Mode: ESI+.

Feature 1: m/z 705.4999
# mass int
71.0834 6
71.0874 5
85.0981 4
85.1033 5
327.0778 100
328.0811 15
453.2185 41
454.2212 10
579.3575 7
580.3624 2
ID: Ion formula probably C45H70O4P+. Confidence 0.67. RT = 1407 s.
Possible structures for C45H69O4P [M+H]+ (probability): tris(2-nonylphenyl) phosphate, CCCCCCCCCc1ccccc1OP(=O)(Oc1ccccc1CCCCCCCCC)Oc1ccccc1CCCCCCCCC: 0.09; tris[2-(7-methyloctyl)phenyl] phosphate, CC(C)CCCCCCc1ccccc1OP(=O)(Oc1ccccc1CCCCCCC(C)C)Oc1ccccc1CCCCCCC(C)C: 0.07; tris(4-nonylphenyl) phosphate, CCCCCCCCCc1ccc(OP(=O)(Oc2ccc(CCCCCCCCC)cc2)Oc2ccc(CCCCCCCCC)cc2)cc1: 0.07; CCCCCCC(C)(C)c1ccc(OP(=O)(Oc2ccc(C(C)(C)CCCCCC)cc2)Oc2ccc(C(C)(C)CCCCCC)cc2)cc1 (in silico): 0.04; not listed: 0.73
Peak formulas, by exact mass: 327.0778 C18H16O4P+; 453.2185 C27H34O4P+; 579.3575 C36H52O4P+

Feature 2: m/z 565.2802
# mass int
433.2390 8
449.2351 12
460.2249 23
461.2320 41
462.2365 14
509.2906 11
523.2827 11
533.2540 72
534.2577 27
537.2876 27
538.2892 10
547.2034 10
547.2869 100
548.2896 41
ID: Ion formula probably C34H37N4O4+. RT = 1286 s

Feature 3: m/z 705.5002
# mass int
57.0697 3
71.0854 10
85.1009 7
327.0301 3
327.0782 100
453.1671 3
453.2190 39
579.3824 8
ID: Ion formula probably C45H70O4P+. Likely class: Organic phosphoric acids and derivatives. Confidence 0.67. RT = 1388 s.
Possible structures for C45H69O4P [M+H]+ (probability): tris(2-nonylphenyl) phosphate, CCCCCCCCCc1ccccc1OP(=O)(Oc1ccccc1CCCCCCCCC)Oc1ccccc1CCCCCCCCC: 0.09; tris[2-(7-methyloctyl)phenyl] phosphate, CC(C)CCCCCCc1ccccc1OP(=O)(Oc1ccccc1CCCCCCC(C)C)Oc1ccccc1CCCCCCC(C)C: 0.07; tris(4-nonylphenyl) phosphate, CCCCCCCCCc1ccc(OP(=O)(Oc2ccc(CCCCCCCCC)cc2)Oc2ccc(CCCCCCCCC)cc2)cc1: 0.07; CCCCCCC(C)(C)c1ccc(OP(=O)(Oc2ccc(C(C)(C)CCCCCC)cc2)Oc2ccc(C(C)(C)CCCCCC)cc2)cc1 (in silico): 0.04; not listed: 0.73
Peak formulas, by exact mass: 71.0854 C5H11+; 85.1009 C6H13+; 327.0782 C18H16O4P+; 453.2190 C27H34O4P+

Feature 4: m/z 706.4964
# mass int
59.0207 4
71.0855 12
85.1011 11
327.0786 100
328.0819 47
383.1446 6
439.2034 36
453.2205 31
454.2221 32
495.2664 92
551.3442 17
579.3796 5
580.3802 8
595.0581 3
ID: Fragments with one fitting formula: 85.1011 C6H13+, 71.0855 C5H11+. RT = 1378 s

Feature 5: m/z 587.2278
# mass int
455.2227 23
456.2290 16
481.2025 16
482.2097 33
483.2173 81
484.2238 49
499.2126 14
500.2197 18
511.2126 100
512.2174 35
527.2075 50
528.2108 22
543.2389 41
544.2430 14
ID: Ion formula probably C35H31N4O5+. This scan alone may not settle the call. Confidence 0.73. RT = 1282 s.
Possible structures for C35H30N4O5 [M+H]+ (probability): C=CC1=C(C)c2cc3[nH]c(c(C=CC(=O)O)c3C)c3c4nc(cc5[nH]c(cc1n2)c(C)c5C=C)C(C)=C4C(=O)C3C(=O)OC: 0.27; not listed: 0.73
Peak formulas, by exact mass: 456.2290 C31H28N4+•; 481.2025 C32H25N4O+; 499.2126 C32H27N4O2+ (loss of C3H4O3); 500.2197 C32H28N4O2+•; 511.2126 C33H27N4O2+ (loss of C2H4O3); 527.2075 C33H27N4O3+ (loss of C2H4O2); 543.2389 C34H31N4O3+ (loss of CO2)

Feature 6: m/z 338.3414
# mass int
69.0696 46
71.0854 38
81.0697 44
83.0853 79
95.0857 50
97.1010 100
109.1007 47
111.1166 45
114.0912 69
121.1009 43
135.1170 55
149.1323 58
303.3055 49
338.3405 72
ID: Likely formula C22H43NO ([M+H]+, ion C22H44NO+). Confidence 0.95. RT = 1354 s.
Peak formulas, by exact mass: 69.0696 C5H9+; 71.0854 C5H11+; 81.0697 C6H9+; 83.0853 C6H11+; 95.0857 C7H11+; 97.1010 C7H13+; 109.1007 C8H13+; 111.1166 C8H15+; 114.0912 C6H12NO+; 121.1009 C9H13+; 135.1170 C10H15+; 149.1323 C11H17+; 303.3055 C22H39+ (loss of H2O + NH3); 338.3405 C22H44NO+ precursor

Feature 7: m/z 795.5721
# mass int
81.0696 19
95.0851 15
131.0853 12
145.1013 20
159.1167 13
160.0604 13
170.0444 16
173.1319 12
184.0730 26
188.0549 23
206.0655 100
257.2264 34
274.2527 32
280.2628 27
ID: Fragments with one fitting formula: 173.1319 C13H17+, 160.0604 C6H10NO4+, 159.1167 C12H15+, 145.1013 C11H13+, 131.0853 C10H11+, 95.0851 C7H11+, 81.0696 C6H9+. RT = 1299 s

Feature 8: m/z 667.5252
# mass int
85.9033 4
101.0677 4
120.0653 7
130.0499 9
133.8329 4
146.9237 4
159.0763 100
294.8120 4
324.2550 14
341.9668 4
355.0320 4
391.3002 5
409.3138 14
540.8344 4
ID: Likely formula C38H70N2O7 ([M+H]+, ion C38H71N2O7+). Another ion of the same compound would help confirm this. Confidence 0.79. RT = 1405 s.
Peak formulas, by exact mass: 120.0653 C4H10NO3+; 130.0499 C5H8NO3+; 159.0763 C6H11N2O3+; 324.2550 C22H32N2+•

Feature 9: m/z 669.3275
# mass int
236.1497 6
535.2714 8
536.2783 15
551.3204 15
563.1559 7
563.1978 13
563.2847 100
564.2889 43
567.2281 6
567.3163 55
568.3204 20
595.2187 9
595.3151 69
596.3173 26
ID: Likely formula C38H44N4O7 ([M+H]+, ion C38H45N4O7+). Likely class: Tetrapyrroles and derivatives. This scan alone may not settle the call. Confidence 0.87. RT = 1316 s.
Possible structures for C38H44N4O7 [M+H]+ (probability): CCc1c(C)c2[nH]c1=Cc1[nH]c3c(c1C)C(=O)C(C)(C(=O)OC)C3=C1NC(=Cc3[nH]c(c(CC(=O)OC)c3C)C=2)C(C)C1CCC(=O)OC: 0.19; not listed: 0.81
Peak formulas, by exact mass: 236.1497 C10H22NO5+; 536.2783 C35H38NO4+; 563.2847 C31H39N4O6+; 595.3151 C37H43N2O5+ (loss of CH2N2O2)

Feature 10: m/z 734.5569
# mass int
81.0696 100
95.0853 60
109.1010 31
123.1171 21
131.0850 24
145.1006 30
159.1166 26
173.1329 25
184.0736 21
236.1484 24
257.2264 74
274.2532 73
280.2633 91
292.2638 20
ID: Likely the lipid HexCer 37:4;O3 (C43H77NO9, [M+H-H2O]+). Confidence 0.83. RT = 1359 s.
Peak formulas, by exact mass: 81.0696 C6H9+; 95.0853 C7H11+; 109.1010 C8H13+; 123.1171 C9H15+; 131.0850 C10H11+; 145.1006 C11H13+; 159.1166 C12H15+; 173.1329 C13H17+; 184.0736 C9H12O4+•; 236.1484 C10H22NO5+; 257.2264 C19H29+; 274.2532 C19H32N+; 280.2633 C18H34NO+; 292.2638 C19H34NO+

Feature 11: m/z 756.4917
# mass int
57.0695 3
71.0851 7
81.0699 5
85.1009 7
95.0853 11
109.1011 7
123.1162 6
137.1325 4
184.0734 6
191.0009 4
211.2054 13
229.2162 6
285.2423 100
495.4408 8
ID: Likely the lipid SQDG 28:0 (C37H70O12S, [M+NH4]+). Confidence 0.87. RT = 1410 s.
Peak formulas, by exact mass: 71.0851 C5H11+; 81.0699 C6H9+; 85.1009 C6H13+; 95.0853 C7H11+; 109.1011 C8H13+; 123.1162 C9H15+; 191.0009 C6H7O5S+; 211.2054 C14H27O+; 229.2162 C14H29O2+; 285.2423 C17H33O3+; 495.4408 C31H59O4+

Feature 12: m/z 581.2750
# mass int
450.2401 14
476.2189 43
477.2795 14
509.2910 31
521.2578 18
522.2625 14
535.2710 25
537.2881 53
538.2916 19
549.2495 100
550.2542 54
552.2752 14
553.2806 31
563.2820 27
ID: Likely formula C34H36N4O5 ([M+H]+, ion C34H37N4O5+). Likely class: Tetrapyrroles and derivatives. Confidence 0.77. RT = 1283 s.
Peak formulas, by exact mass: 476.2189 C27H30N3O5+; 509.2910 C32H37N4O2+ (loss of C2O3); 535.2710 C33H35N4O3+ (loss of CH2O2); 549.2495 C33H33N4O4+ (loss of CH4O); 553.2806 C33H37N4O4+ (loss of CO)

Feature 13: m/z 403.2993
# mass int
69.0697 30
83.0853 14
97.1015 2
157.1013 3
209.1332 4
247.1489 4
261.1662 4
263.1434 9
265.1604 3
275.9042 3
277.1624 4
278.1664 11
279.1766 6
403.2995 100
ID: Ranked ion formulas (unconfirmed): C29H39O+, score 0.62. If C29H39O+: peaks explained: 263.1434 C19H19O+, 247.1489 C19H19+, 209.1332 C16H17+, 157.1013 C12H13+, 97.1015 C7H13+, 83.0853 C6H11+, 69.0697 C5H9+. RT = 1382 s

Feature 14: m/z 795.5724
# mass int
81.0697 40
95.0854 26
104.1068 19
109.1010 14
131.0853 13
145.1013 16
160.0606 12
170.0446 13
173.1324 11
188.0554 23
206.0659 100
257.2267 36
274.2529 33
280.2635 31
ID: Fragments with one fitting formula: 173.1324 C13H17+, 170.0446 C7H8NO4+, 160.0606 C6H10NO4+, 145.1013 C11H13+, 131.0853 C10H11+, 109.1010 C8H13+, 104.1068 C5H14NO+, 95.0854 C7H11+, 81.0697 C6H9+. RT = 1318 s

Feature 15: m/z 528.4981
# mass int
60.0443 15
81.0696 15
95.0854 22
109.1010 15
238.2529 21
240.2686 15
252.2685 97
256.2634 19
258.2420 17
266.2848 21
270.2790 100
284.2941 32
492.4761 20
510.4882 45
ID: Likely formula C32H65NO4 ([M+H]+, ion C32H66NO4+). Confidence 0.99. RT = 1385 s.
Peak formulas, by exact mass: 60.0443 C2H6NO+; 81.0696 C6H9+; 95.0854 C7H11+; 109.1010 C8H13+; 238.2529 C16H32N+; 240.2686 C16H34N+; 252.2685 C17H34N+; 256.2634 C16H34NO+; 258.2420 C15H32NO2+; 266.2848 C18H36N+; 270.2790 C17H36NO+; 284.2941 C18H38NO+; 492.4761 C32H62NO2+ (loss of 2 H2O); 510.4882 C32H64NO3+ (loss of H2O)

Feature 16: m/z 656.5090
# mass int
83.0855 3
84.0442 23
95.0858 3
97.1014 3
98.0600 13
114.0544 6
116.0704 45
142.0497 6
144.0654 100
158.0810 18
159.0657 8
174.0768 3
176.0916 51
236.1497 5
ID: Ranked ion formulas (unconfirmed): C37H70NO8+, score 0.82. If C37H70NO8+: main product ions: 236.1497 C10H22NO5+, 176.0916 C7H14NO4+, 159.0657 C7H11O4+, 158.0810 C7H12NO3+, 144.0654 C6H10NO3+, 142.0497 C6H8NO3+, 116.0704 C5H10NO2+, 114.0544 C5H8NO2+, 98.0600 C5H8NO+, 84.0442 C4H6NO+. RT = 1396 s

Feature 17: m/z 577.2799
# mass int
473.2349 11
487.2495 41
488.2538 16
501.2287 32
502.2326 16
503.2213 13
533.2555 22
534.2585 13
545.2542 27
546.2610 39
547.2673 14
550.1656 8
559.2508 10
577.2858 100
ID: Neutral losses: CH4O to 545.2542. RT = 1339 s

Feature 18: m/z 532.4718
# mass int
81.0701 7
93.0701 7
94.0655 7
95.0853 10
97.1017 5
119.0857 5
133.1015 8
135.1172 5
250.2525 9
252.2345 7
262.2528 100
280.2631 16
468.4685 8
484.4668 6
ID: Tentatively the lipid Cer 34:4;O2 (C34H61NO3, [M+H]+). Confidence 0.56. RT = 1385 s.
Peak formulas, by exact mass: 81.0701 C6H9+; 93.0701 C7H9+; 94.0655 C6H8N+; 95.0853 C7H11+; 97.1017 C7H13+; 119.0857 C9H11+; 133.1015 C10H13+; 135.1172 C10H15+; 250.2525 C17H32N+; 262.2528 C18H32N+; 280.2631 C18H34NO+

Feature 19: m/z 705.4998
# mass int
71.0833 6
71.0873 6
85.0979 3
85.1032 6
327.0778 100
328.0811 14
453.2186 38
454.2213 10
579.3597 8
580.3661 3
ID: Ion formula probably C45H70O4P+. Confidence 0.67. RT = 1405 s.
Possible structures for C45H69O4P [M+H]+ (probability): tris(2-nonylphenyl) phosphate, CCCCCCCCCc1ccccc1OP(=O)(Oc1ccccc1CCCCCCCCC)Oc1ccccc1CCCCCCCCC: 0.09; tris[2-(7-methyloctyl)phenyl] phosphate, CC(C)CCCCCCc1ccccc1OP(=O)(Oc1ccccc1CCCCCCC(C)C)Oc1ccccc1CCCCCCC(C)C: 0.07; tris(4-nonylphenyl) phosphate, CCCCCCCCCc1ccc(OP(=O)(Oc2ccc(CCCCCCCCC)cc2)Oc2ccc(CCCCCCCCC)cc2)cc1: 0.07; CCCCCCC(C)(C)c1ccc(OP(=O)(Oc2ccc(C(C)(C)CCCCCC)cc2)Oc2ccc(C(C)(C)CCCCCC)cc2)cc1 (in silico): 0.04; not listed: 0.73
Peak formulas, by exact mass: 327.0778 C18H16O4P+; 453.2186 C27H34O4P+; 579.3597 C36H52O4P+

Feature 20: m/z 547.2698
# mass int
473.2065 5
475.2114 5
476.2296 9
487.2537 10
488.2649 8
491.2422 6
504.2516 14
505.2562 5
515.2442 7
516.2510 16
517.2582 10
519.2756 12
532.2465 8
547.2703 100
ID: Ion formula probably C34H35N4O3+. Confidence 0.56. RT = 1329 s.
Possible structures for C34H34N4O3 [M+H]+ (probability): C=CC1=C(C)C2=NC1=CC1=NC(=CC3=C(C)C4=C(O)C5(OC)C(=O)CCC6C(=C5C4=N3)NC(=C2)C6C)C(CC)=C1C: 0.26; C=CC1=C(C)C2=NC1=CC1=NC(=CC3=C(C)C4=C(O)C5(O)C(=O)CCC6C(=C5C4=N3)NC(=C2)C6(C)C)C(CC)=C1C: 0.12; not listed: 0.62
Peak formulas, by exact mass: 475.2114 C30H27N4O2+ (loss of C4H8O); 491.2422 C31H31N4O2+ (loss of C3H4O); 515.2442 C33H31N4O2+ (loss of CH4O); 516.2510 C33H32N4O2+•; 517.2582 C33H33N4O2+ (loss of CH2O); 519.2756 C33H35N4O2+ (loss of CO); 532.2465 C33H32N4O3+•; 547.2703 C34H35N4O3+ precursor

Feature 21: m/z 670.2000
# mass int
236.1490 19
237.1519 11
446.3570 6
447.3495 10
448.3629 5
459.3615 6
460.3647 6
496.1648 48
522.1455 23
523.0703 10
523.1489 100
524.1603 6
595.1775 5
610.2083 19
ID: Ranked ion formulas (unconfirmed): C26H40NO17S+, score 0.29. RT = 1332 s

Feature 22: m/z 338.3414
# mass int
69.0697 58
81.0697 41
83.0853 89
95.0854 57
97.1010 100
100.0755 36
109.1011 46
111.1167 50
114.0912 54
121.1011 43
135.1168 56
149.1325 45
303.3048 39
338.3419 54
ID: Likely formula C22H43NO ([M+H]+, ion C22H44NO+). Confidence 0.96. RT = 1329 s.
Peak formulas, by exact mass: 69.0697 C5H9+; 81.0697 C6H9+; 83.0853 C6H11+; 95.0854 C7H11+; 97.1010 C7H13+; 100.0755 C5H10NO+; 109.1011 C8H13+; 111.1167 C8H15+; 114.0912 C6H12NO+; 121.1011 C9H13+; 135.1168 C10H15+; 149.1325 C11H17+; 303.3048 C22H39+ (loss of H2O + NH3); 338.3419 C22H44NO+ precursor

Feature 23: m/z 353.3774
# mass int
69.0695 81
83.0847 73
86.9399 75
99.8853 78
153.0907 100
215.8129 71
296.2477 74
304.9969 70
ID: Ion formula probably C24H49O+. This scan alone may not settle the call. RT = 1345 s

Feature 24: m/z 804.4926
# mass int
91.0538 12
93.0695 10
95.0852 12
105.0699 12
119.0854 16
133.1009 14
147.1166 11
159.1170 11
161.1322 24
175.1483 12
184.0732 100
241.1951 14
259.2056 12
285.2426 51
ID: Fragments with one fitting formula: 161.1322 C12H17+, 159.1170 C12H15+, 147.1166 C11H15+, 133.1009 C10H13+, 119.0854 C9H11+, 105.0699 C8H9+, 95.0852 C7H11+, 93.0695 C7H9+, 91.0538 C7H7+. RT = 1413 s

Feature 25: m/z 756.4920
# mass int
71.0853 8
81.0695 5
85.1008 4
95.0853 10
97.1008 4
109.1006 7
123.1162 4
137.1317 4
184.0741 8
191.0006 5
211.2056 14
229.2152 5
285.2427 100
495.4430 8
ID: Likely the lipid SQDG 28:0 (C37H70O12S, [M+NH4]+). Confidence 0.86. RT = 1400 s.
Peak formulas, by exact mass: 71.0853 C5H11+; 81.0695 C6H9+; 95.0853 C7H11+; 97.1008 C7H13+; 109.1006 C8H13+; 123.1162 C9H15+; 191.0006 C6H7O5S+; 211.2056 C14H27O+; 229.2152 C14H29O2+; 285.2427 C17H33O3+

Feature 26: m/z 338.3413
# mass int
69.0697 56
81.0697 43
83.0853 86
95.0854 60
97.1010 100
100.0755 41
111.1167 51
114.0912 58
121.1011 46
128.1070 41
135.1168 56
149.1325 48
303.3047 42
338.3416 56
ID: Likely formula C22H43NO ([M+H]+, ion C22H44NO+). Confidence 0.96. RT = 1328 s.
Peak formulas, by exact mass: 69.0697 C5H9+; 81.0697 C6H9+; 83.0853 C6H11+; 95.0854 C7H11+; 97.1010 C7H13+; 100.0755 C5H10NO+; 111.1167 C8H15+; 114.0912 C6H12NO+; 121.1011 C9H13+; 128.1070 C7H14NO+; 135.1168 C10H15+; 149.1325 C11H17+; 303.3047 C22H39+ (loss of H2O + NH3); 338.3416 C22H44NO+ precursor

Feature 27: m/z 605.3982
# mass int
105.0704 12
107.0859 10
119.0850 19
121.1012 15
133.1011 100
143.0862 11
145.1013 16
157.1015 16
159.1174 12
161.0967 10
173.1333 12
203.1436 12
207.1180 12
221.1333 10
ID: Ion formula probably C42H53O3+. Confidence 0.77. RT = 1352 s.
Peak formulas, by exact mass: 105.0704 C8H9+; 107.0859 C8H11+; 119.0850 C9H11+; 121.1012 C9H13+; 133.1011 C10H13+; 143.0862 C11H11+; 145.1013 C11H13+; 157.1015 C12H13+; 159.1174 C12H15+; 161.0967 C11H13O+; 173.1333 C13H17+; 203.1436 C14H19O+; 221.1333 C17H17+

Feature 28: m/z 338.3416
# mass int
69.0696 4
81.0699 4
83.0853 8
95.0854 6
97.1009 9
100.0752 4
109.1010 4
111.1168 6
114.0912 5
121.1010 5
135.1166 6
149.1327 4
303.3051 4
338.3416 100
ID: Tentatively the lipid FA 22:1 amide (C22H43NO, [M+H]+). Confidence 0.51. RT = 1363 s.
Peak formulas, by exact mass: 69.0696 C5H9+; 81.0699 C6H9+; 83.0853 C6H11+; 95.0854 C7H11+; 97.1009 C7H13+; 100.0752 C5H10NO+; 109.1010 C8H13+; 111.1168 C8H15+; 114.0912 C6H12NO+; 121.1010 C9H13+; 135.1166 C10H15+; 149.1327 C11H17+; 303.3051 C22H39+ (loss of H2O + NH3); 338.3416 C22H44NO+ precursor

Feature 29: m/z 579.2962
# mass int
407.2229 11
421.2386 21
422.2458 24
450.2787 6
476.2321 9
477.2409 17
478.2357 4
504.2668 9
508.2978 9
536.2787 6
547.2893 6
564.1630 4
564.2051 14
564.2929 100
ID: Composition C35H39N4O4+; not identified further. This scan alone may not settle the call. Much of the strong signal is not assigned to this ion. RT = 1352 s

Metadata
Source given for the study: environmental samples
MS platform: Q Exactive
Preparation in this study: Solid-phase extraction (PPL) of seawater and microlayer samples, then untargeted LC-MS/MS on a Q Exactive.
Extract: solid-phase extraction (PPL)
Setting: seaspray mesocosm
Material: total organic matter
Project: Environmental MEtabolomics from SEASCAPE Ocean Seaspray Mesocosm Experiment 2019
